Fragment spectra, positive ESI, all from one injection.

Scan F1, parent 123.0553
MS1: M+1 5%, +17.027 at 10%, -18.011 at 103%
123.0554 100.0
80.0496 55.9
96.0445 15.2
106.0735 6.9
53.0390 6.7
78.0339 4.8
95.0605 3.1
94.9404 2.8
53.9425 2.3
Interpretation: Tentatively Nicotinamide, NC(=O)c1cccnc1 (C6H6N2O, [M+H]+). Likely class: Pyridines and derivatives. Confidence 0.63. RT 15.9 min. CE 53.
Peak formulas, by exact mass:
m/z 123.0554 C6H7N2O+ (precursor)
m/z 96.0445 C5H6NO+ loss of HCN
m/z 95.0605 C5H7N2+ loss of CO
m/z 80.0496 C5H6N+ loss of HNCO
m/z 78.0339 C5H4N+ loss of CH3NO
m/z 53.0390 C4H5+ loss of C2H2N2O
Candidates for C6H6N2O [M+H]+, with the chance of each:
Nicotinamide, NC(=O)c1cccnc1 (0.63)
other (0.37)

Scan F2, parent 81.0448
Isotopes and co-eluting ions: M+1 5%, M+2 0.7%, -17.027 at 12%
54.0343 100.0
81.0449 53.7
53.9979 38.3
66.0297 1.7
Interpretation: Ion C4H5N2+, likely [M+H]+ of C4H4N2; structure open. Confidence 0.77. RT 15.9 min. CE 53.
Peak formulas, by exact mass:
m/z 81.0449 C4H5N2+ (precursor)
m/z 54.0343 C3H4N+ loss of HCN
Candidates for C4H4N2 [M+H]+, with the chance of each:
Pyrimidine, c1cncnc1 (0.35)
Pyrazine, c1cnccn1 (0.21)
Pyridazine, c1ccnnc1 (0.06)
other (0.38)

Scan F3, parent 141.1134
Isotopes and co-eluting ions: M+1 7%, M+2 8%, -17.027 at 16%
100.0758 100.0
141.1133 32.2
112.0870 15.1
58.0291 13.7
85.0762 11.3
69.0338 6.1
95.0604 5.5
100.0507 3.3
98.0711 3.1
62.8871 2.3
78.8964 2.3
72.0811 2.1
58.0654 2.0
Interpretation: Composition C6H13N4+; not identified further. RT 15.9 min. CE 53.

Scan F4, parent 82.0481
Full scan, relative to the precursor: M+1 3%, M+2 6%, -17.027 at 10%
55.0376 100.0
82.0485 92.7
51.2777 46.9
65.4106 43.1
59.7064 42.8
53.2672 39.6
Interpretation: Composition C4H5N2+; not identified further. The selected precursor is its M+1 isotope peak. RT 16.0 min. CE 53.

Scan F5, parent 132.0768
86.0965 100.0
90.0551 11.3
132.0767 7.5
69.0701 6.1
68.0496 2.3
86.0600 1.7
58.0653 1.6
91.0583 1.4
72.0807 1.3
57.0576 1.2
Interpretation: Composition C4H10N3O2+; not identified further. Much of the strong signal is not assigned to this ion. The spectrum may be mixed. RT 16.0 min. CE 53.

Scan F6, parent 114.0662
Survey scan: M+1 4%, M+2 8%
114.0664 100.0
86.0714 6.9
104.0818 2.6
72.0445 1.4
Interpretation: [M+H]+ of C4H7N3O, probably Creatinine, CN1CC(=O)NC1=N. Confidence 0.71. RT 15.9 min. CE 53.
Peak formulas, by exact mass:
m/z 114.0664 C4H8N3O+ (precursor)
m/z 86.0714 C3H8N3+ loss of CO
m/z 72.0445 C3H6NO+ loss of CH2N2
Candidates, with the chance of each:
Creatinine, CN1CC(=O)NC1=N as [M+H]+ (0.71)
Creatine, CN(CC(=O)O)C(=N)N as [M+H-H2O]+ (0.05)
other (0.24)

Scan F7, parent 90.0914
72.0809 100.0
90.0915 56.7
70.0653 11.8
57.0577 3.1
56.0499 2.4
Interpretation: [M+H]+ of C4H11NO, probably Dimethylethanolamine, CN(C)CCO. Likely class: Organonitrogen compounds. Confidence 0.77. The spectrum may be mixed. RT 16.0 min. CE 53.
Peak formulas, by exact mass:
m/z 90.0915 C4H12NO+ (precursor)
m/z 72.0809 C4H10N+ loss of H2O
Candidates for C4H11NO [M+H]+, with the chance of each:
Dimethylethanolamine, CN(C)CCO (0.77)
other (0.23)

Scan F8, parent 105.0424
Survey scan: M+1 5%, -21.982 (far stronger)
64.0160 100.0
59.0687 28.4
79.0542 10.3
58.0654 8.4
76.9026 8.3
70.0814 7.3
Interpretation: Best ion formula, uncertain: C4H6N2Na+. Another ion of the same compound would help confirm this. Confidence 0.87. RT 15.9 min. CE 53.
Peak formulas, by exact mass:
m/z 64.0160 C2H3NNa+ loss of C2H3N

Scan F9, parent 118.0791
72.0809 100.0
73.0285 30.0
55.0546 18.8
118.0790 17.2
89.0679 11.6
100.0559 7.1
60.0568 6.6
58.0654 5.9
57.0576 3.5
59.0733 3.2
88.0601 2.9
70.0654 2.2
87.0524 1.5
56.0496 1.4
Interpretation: Formula: undetermined. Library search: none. The spectrum may be mixed. RT 16.1 min. CE 53.

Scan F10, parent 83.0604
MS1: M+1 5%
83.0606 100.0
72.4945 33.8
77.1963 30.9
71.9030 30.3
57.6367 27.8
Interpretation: Composition C4H7N2+; not identified further. A better scan would help confirm this. Much of the strong signal is not assigned to this ion. RT 15.9 min. CE 53.

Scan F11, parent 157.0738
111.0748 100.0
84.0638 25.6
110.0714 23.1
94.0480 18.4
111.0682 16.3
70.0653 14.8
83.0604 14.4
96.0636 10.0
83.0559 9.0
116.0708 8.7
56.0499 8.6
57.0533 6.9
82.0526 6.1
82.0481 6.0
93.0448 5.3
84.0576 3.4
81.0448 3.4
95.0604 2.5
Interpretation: By mass alone: 116.0708 C5H10NO2+, 110.0714 C5H8N3+, 93.0448 C5H5N2+, 83.0604 C4H7N2+, 56.0499 C3H6N+. Formula: undetermined. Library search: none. The spectrum may be mixed. RT 16.1 min. CE 53.

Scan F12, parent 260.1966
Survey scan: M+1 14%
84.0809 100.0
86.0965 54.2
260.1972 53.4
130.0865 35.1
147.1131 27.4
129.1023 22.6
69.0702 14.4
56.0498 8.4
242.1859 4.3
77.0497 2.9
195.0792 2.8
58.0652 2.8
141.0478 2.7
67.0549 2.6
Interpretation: [M+H]+ of C12H25N3O3; a weak lead is H-Lys-Leu-OH, CC(C)CC(NC(=O)C(N)CCCCN)C(=O)O or something close to it. Likely class: Carboxylic acids and derivatives. Confidence 0.55. RT 15.9 min. CE 53.
Peak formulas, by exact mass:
m/z 260.1972 C12H26N3O3+ (precursor)
m/z 242.1859 C12H24N3O2+ loss of H2O
m/z 147.1131 C6H15N2O2+ loss of C6H11NO
m/z 130.0865 C6H12NO2+ loss of C6H14N2O
m/z 129.1023 C6H13N2O+ loss of C6H13NO2
m/z 86.0965 C5H12N+ loss of C7H14N2O3
m/z 84.0809 C5H10N+ loss of C7H16N2O3
m/z 69.0702 C5H9+ loss of C7H17N3O3
m/z 56.0498 C3H6N+
Candidates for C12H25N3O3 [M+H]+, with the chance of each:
H-Lys-Leu-OH, CC(C)CC(NC(=O)C(N)CCCCN)C(=O)O (0.55)
Lysyl-Isoleucine, CCC(C)C(NC(=O)C(N)CCCCN)C(=O)O (0.04)
other (0.41)

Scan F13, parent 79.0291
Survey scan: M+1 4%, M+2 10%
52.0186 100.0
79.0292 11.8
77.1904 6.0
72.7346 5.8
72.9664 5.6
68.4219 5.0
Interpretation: Ion C4H3N2+, likely [M+H]+ of C4H2N2; structure open. Confidence 0.86. RT 16.1 min. CE 53.
Peak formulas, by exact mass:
m/z 79.0292 C4H3N2+ (precursor)
m/z 52.0186 C3H2N+ loss of HCN

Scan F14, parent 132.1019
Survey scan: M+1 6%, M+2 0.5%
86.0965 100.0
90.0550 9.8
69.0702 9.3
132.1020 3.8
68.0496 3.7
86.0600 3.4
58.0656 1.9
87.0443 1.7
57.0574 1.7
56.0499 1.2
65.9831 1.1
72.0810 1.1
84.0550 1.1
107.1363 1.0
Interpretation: [M+H]+ of C6H13NO2; a weak lead is Leucine, CC(C)CC(N)C(=O)O or something close to it. Confidence 0.55. RT 16.0 min. CE 53.
Peak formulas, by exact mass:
m/z 132.1020 C6H14NO2+ (precursor)
m/z 90.0550 C3H8NO2+ loss of C3H6
m/z 86.0965 C5H12N+ loss of CH2O2
m/z 69.0702 C5H9+ loss of CH5NO2
Candidates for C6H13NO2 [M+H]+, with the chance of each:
Leucine, CC(C)CC(N)C(=O)O (0.55)
Isoleucine, CCC(C)C(N)C(=O)O (0.06)
other (0.39)

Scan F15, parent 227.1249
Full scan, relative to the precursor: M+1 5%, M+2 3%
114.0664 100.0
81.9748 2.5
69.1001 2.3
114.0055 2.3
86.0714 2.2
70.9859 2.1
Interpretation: Composition C8H15N6O2+; not identified further. A better scan would help confirm this. Confidence 0.96. RT 16.1 min. CE 53.
Peak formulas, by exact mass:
m/z 114.0664 C4H8N3O+ loss of C4H7N3O

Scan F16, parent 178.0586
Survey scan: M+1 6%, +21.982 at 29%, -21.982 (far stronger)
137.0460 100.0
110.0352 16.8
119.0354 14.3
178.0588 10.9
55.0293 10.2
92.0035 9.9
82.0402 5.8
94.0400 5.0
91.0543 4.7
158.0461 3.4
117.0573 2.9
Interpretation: Composition C6H9N3NaO2+; not identified further. Another ion of the same compound would help confirm this. RT 16.1 min. CE 53.

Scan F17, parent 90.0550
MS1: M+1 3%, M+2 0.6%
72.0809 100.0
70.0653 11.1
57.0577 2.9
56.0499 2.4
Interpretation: Composition C3H8NO2+; not identified further. Much of the strong signal is not assigned to this ion. RT 16.2 min. CE 53.

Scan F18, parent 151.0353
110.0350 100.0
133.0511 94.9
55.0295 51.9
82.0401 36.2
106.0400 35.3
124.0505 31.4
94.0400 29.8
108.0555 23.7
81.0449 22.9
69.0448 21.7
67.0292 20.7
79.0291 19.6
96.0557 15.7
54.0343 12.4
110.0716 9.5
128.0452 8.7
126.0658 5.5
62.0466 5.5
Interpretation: By mass alone: 96.0557 C4H6N3+, 82.0401 C3H4N3+, 81.0449 C4H5N2+. Formula: undetermined. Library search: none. The spectrum may be mixed. RT 16.2 min. CE 53.

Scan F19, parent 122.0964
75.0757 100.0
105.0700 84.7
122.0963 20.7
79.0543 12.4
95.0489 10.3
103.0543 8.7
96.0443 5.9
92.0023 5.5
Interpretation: Composition C8H12N+; not identified further. The spectrum may be mixed. RT 16.0 min. CE 53.

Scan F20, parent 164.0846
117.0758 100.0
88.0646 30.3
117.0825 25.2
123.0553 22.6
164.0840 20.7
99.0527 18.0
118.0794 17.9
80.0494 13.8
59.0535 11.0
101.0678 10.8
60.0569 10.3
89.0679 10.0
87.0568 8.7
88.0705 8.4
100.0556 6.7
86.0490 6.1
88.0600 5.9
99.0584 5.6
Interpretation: Formula: undetermined. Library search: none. RT 16.1 min. CE 53.

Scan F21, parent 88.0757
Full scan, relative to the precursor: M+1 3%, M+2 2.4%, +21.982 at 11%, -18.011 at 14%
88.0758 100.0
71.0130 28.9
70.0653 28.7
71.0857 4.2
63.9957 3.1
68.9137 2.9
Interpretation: Ion C4H10NO+, likely [M+H]+ of C4H9NO; structure open. RT 16.1 min. CE 53.

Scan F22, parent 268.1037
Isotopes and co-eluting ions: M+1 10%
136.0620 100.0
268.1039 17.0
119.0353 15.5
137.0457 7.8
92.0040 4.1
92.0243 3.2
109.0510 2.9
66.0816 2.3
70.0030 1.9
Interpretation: [M+H]+ of C10H13N5O4, probably Adenosine, Nc1ncnc2c1ncn2C1OC(CO)C(O)C1O. Likely class: Purine nucleosides. Confidence 0.84. RT 15.9 min. CE 53.
Peak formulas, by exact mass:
m/z 268.1039 C10H14N5O4+ (precursor)
m/z 137.0457 C5H5N4O+ loss of C5H9NO3
m/z 136.0620 C5H6N5+ protonated adenine
m/z 119.0353 C5H3N4+ loss of C5H11NO4
Candidates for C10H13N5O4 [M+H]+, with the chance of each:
Adenosine, Nc1ncnc2c1ncn2C1OC(CO)C(O)C1O (0.84)
other (0.16)

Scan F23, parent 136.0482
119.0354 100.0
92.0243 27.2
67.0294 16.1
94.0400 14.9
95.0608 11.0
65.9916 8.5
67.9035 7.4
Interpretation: Composition C4H7N3NaO+; not identified further. Another ion of the same compound would help confirm this. The spectrum may be mixed. RT 16.0 min. CE 53.

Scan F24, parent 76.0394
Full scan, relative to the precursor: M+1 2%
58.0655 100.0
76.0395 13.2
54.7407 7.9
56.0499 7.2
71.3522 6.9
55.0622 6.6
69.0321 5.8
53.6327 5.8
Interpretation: Best ion formula, uncertain: C2H6NO2+. Much of the strong signal is not assigned to this ion. RT 15.9 min. CE 53.

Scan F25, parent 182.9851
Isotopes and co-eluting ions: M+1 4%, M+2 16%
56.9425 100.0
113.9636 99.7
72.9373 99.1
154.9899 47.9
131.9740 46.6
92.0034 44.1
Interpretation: Likely inorganic or metal-containing ion. Confidence 0.80. RT 15.9 min. CE 53.

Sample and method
Mass spectrometer: Thermo Q Exactive Orbitrap
Study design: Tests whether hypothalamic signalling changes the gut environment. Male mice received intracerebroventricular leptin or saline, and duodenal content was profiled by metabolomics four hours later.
Run details: run type: pooled QC; material: Duodenum; chromatography: HILIC; Merck SeQuant ZIC-HILIC (150 x 2.1 mm, 5 µm); treatment group: Quality Control
Data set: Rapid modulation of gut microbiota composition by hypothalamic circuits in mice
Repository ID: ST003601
